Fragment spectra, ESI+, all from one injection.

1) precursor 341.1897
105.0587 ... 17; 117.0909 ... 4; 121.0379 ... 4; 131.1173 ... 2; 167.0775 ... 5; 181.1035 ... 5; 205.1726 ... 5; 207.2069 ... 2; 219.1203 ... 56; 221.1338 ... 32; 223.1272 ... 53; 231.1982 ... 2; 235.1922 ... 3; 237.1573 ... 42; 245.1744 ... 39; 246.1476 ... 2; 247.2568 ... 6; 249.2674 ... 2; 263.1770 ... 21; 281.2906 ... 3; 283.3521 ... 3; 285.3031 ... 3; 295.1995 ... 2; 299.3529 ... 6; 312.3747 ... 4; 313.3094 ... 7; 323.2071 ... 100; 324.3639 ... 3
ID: Best ion formula, uncertain: C25H25O+. A better scan would help confirm this. Some main peaks are unassigned, so the spectrum may be mixed. It comes off at 21.5 min.

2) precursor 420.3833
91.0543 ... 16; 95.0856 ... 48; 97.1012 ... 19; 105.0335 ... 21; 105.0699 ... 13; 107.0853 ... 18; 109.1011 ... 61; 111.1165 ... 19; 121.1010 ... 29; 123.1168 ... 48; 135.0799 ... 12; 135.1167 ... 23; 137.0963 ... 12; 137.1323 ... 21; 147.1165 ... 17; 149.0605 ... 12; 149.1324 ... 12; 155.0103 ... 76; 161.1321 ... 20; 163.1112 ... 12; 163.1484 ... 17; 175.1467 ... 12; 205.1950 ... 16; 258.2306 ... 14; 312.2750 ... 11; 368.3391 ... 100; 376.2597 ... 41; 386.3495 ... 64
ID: Best ion formula, uncertain: C27H50NO2+. Estimated probability 0.86. It comes off at 21.7 min.
Peaks:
205.1950 C15H25+
163.1484 C12H19+
163.1112 C11H15O+
161.1321 C12H17+
149.1324 C11H17+
149.0605 C9H9O2+
147.1165 C11H15+
137.1323 C10H17+
137.0963 C9H13O+
135.1167 C10H15+
135.0799 C9H11O+
123.1168 C9H15+
121.1010 C9H13+
111.1165 C8H15+
109.1011 C8H13+
107.0853 C8H11+
105.0699 C8H9+
105.0335 C7H5O+
97.1012 C7H13+
95.0856 C7H11+
91.0543 C7H7+

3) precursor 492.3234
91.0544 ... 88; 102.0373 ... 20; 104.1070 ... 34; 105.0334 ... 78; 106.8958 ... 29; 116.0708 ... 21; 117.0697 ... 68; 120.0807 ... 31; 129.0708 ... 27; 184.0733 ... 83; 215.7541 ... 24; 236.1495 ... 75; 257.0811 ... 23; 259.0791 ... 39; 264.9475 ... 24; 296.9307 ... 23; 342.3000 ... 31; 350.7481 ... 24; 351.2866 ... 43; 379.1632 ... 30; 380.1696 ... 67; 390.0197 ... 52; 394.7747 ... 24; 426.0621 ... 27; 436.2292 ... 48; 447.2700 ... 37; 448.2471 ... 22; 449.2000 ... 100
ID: Fragments with one fitting formula: 129.0708 C10H9+, 120.0807 C8H10N+, 117.0697 C9H9+, 116.0708 C5H10NO2+, 104.1070 C5H14NO+, 91.0544 C7H7+. Possible markers: 120.0807 (phenylalanine immonium), 104.1070 (choline), 91.0544 (benzyl or tropylium). Formula: undetermined. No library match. It comes off at 21.7 min.

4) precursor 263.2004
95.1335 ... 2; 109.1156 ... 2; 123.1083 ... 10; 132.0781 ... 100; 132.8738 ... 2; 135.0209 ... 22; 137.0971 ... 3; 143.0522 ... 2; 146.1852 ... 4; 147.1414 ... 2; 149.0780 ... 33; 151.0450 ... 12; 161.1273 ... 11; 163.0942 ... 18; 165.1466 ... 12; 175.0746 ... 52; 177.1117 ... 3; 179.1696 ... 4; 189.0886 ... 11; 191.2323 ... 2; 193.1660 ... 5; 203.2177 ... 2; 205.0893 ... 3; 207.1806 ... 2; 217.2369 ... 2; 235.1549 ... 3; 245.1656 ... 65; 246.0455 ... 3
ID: The ion is C17H27O2+. A better scan would help confirm this. Some main peaks are unassigned, so the spectrum may be mixed. It comes off at 21.8 min.

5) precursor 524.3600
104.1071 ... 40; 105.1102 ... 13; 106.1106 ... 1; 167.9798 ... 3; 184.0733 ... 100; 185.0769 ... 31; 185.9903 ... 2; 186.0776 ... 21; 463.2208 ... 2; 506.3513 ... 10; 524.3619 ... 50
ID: Best ion formula, uncertain: C26H53NO7P+. What was isolated is the M+2 isotope of that ion. Estimated probability 0.76. It comes off at 21.9 min.

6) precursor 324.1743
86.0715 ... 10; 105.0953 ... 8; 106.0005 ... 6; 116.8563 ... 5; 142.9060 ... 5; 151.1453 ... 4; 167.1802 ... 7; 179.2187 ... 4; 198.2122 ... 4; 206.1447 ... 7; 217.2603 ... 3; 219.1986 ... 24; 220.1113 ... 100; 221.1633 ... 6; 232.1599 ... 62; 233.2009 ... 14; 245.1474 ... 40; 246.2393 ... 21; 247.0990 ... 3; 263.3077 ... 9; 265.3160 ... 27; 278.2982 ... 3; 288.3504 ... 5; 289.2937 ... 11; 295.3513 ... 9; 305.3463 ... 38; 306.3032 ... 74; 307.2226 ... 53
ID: The ion is C24H22N+. A better scan would help confirm this. It comes off at 21.9 min.

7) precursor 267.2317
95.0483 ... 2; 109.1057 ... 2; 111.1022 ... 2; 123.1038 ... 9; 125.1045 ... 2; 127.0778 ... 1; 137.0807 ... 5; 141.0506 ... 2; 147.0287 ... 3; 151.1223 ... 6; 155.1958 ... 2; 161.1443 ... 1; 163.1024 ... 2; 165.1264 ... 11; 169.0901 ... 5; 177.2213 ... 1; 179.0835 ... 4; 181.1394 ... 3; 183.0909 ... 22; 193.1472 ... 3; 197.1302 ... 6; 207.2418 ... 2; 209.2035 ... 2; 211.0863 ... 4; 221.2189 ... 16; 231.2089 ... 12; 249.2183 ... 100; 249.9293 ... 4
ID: Likely formula C17H30O2 ([M+H]+, ion C17H31O2+). It comes off at 21.9 min.

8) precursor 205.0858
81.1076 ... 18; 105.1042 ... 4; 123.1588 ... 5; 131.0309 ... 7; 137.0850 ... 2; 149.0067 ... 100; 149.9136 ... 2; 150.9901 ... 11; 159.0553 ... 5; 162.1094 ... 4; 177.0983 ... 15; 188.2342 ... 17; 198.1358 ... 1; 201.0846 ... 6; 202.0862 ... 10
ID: Best ion formula, uncertain: C12H13O3+. A better scan would help confirm this. Some main peaks are unassigned, so the spectrum may be mixed. It comes off at 22.0 min.

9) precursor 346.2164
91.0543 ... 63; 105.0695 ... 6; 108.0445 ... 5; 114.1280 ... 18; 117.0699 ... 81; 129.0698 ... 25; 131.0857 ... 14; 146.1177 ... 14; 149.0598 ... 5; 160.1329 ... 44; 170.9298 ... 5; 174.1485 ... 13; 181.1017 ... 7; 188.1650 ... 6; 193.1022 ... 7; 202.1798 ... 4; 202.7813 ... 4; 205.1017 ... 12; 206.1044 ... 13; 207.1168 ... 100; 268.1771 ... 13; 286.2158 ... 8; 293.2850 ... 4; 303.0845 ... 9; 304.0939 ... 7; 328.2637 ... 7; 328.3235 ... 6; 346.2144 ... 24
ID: Candidate ion formulas, none certain: C24H28NO+ (score 0.66, explains 63%). Top candidate: [M+H]+ of C24H27NO. Under C24H28NO+: peaks explained: 207.1168 C16H15+, 205.1017 C16H13+, 193.1022 C15H13+, 181.1017 C14H13+, 131.0857 C10H11+, 129.0698 C10H9+, 117.0699 C9H9+, 114.1280 C7H16N+, 108.0445 C6H6NO+, 105.0695 C8H9+, 91.0543 C7H7+. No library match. It comes off at 22.3 min.

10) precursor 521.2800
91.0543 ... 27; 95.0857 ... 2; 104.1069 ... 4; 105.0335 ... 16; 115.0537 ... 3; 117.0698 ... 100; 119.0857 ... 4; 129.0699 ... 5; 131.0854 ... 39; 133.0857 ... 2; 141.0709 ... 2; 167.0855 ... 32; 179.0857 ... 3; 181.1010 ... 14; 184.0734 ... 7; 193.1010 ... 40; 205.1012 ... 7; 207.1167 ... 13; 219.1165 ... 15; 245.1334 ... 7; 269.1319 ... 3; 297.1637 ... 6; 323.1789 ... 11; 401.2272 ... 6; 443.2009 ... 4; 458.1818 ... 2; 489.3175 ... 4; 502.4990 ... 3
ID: Fragments with one fitting formula: 131.0854 C10H11+, 117.0698 C9H9+, 91.0543 C7H7+. Possible markers: 91.0543 (benzyl or tropylium). Formula: undetermined. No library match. It comes off at 22.4 min.

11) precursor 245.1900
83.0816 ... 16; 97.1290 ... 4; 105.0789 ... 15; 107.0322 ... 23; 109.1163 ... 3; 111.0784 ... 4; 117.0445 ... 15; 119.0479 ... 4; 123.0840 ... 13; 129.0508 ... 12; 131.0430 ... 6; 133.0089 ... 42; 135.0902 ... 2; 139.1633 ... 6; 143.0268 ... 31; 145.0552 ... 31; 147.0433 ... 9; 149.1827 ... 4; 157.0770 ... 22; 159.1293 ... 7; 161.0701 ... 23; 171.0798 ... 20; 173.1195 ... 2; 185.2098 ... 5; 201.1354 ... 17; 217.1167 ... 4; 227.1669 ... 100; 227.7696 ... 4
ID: The ion is C17H25O+. A better scan would help confirm this. Some main peaks are unassigned, so the spectrum may be mixed. It comes off at 22.5 min.

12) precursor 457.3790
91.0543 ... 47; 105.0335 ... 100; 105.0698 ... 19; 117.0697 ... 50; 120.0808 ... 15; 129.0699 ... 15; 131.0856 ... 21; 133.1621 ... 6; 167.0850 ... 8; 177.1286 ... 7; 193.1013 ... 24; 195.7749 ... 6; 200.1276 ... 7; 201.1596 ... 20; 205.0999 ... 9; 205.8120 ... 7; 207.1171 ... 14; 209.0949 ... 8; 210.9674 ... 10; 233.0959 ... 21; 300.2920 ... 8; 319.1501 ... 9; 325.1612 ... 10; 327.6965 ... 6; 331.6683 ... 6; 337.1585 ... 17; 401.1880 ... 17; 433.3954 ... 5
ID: Fragments with one fitting formula: 131.0856 C10H11+, 129.0699 C10H9+, 120.0808 C8H10N+, 117.0697 C9H9+, 105.0698 C8H9+, 91.0543 C7H7+. Possible markers: 91.0543 (benzyl or tropylium). Candidate ion formulas, none certain: C29H49N2O2+ (score 0.41, explains 77%). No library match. It comes off at 22.7 min.

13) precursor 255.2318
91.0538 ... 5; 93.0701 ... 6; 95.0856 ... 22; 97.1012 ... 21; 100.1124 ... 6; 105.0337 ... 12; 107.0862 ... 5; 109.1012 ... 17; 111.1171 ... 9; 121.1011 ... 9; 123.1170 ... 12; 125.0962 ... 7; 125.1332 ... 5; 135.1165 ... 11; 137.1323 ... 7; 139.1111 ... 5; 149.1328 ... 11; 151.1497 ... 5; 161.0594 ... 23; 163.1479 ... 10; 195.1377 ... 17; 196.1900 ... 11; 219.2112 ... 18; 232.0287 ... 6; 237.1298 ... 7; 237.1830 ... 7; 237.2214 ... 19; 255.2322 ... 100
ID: The ion is C16H31O2+. Estimated probability 1.00. It comes off at 22.7 min.
Peaks:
255.2322 C16H31O2+ (precursor)
237.2214 C16H29O+
219.2112 C16H27+
139.1111 C9H15O+
137.1323 C10H17+
135.1165 C10H15+
125.1332 C9H17+
125.0962 C8H13O+
123.1170 C9H15+
121.1011 C9H13+
111.1171 C8H15+
109.1012 C8H13+
107.0862 C8H11+
97.1012 C7H13+
95.0856 C7H11+
93.0701 C7H9+
91.0538 C7H7+

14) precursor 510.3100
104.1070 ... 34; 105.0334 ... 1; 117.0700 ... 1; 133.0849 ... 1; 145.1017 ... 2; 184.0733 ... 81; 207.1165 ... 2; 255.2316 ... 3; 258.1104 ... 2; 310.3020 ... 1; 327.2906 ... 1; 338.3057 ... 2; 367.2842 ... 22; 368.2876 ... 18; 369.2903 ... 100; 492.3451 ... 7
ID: Losses from the precursor: C2H8NO4P to 369.2903. Fragments with one fitting formula: 104.1070 C5H14NO+. Possible markers: 104.1070 (choline). Formula: undetermined. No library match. It comes off at 22.7 min.

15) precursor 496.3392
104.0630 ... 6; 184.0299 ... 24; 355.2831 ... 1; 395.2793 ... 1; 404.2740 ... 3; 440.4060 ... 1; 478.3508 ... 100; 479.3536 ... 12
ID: Best ion formula, uncertain: C24H51NO7P+. Some main peaks are unassigned, so the spectrum may be mixed. It comes off at 23.1 min.

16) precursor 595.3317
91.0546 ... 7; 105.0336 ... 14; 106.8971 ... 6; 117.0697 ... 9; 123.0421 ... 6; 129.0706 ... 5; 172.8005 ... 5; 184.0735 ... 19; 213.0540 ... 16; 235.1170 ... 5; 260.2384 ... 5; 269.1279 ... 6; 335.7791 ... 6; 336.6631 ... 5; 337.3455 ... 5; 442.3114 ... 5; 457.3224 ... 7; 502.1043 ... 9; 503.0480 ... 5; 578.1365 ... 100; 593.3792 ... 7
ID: Fragments with one fitting formula: 129.0706 C10H9+, 117.0697 C9H9+, 91.0546 C7H7+. Formula: undetermined. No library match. It comes off at 23.1 min.

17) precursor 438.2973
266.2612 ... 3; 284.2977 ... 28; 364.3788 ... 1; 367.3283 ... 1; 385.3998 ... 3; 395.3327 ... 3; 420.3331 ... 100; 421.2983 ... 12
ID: The ion is C21H45NO6P+. A better scan would help confirm this. Some main peaks are unassigned, so the spectrum may be mixed. It comes off at 23.3 min.

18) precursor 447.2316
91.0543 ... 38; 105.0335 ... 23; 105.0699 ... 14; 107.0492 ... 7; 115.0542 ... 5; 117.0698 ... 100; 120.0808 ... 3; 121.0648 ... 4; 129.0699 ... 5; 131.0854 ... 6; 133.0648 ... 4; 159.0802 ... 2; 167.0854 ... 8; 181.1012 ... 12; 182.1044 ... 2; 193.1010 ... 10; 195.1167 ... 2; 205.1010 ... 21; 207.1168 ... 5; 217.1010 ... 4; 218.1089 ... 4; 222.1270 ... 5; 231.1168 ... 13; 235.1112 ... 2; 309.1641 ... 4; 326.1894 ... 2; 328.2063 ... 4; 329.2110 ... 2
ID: Candidate ion formulas, none certain: C32H31O2+ (score 0.53, explains 93%); C24H35N2O4S+ (score 0.13, explains 100%). Under C32H31O2+: main product ions: 309.1641 C24H21+, 231.1168 C18H15+, 217.1010 C17H13+, 207.1168 C16H15+, 205.1010 C16H13+, 193.1010 C15H13+, 181.1012 C14H13+, 167.0854 C13H11+, 133.0648 C9H9O+, 131.0854 C10H11+, 129.0699 C10H9+, 121.0648 C8H9O+, 117.0698 C9H9+, 115.0542 C9H7+, 107.0492 C7H7O+, 105.0699 C8H9+, 105.0335 C7H5O+, 91.0543 C7H7+. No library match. It comes off at 23.5 min.

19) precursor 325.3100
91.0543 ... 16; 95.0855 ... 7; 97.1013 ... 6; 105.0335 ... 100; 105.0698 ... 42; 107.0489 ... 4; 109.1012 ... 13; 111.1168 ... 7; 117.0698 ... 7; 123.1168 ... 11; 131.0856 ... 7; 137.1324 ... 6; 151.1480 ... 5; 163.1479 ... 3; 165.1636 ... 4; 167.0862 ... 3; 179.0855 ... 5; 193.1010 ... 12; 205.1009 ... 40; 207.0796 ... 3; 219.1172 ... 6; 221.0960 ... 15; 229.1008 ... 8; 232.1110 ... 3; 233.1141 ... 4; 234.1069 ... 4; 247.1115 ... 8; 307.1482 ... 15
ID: The ion is C21H41O2+. It comes off at 23.5 min.

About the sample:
Organism: Homo sapiens
MS platform: LTQ Orbitrap Velos
Run details: material: primary human airway epithelial cells; time: 12 h; treatment: icMERS-CoV infection; extract: MPLEx chloroform/methanol, lipid phase; method: lipidomics, positive mode, LC-MS/MS, LTQ Orbitrap Velos
Title: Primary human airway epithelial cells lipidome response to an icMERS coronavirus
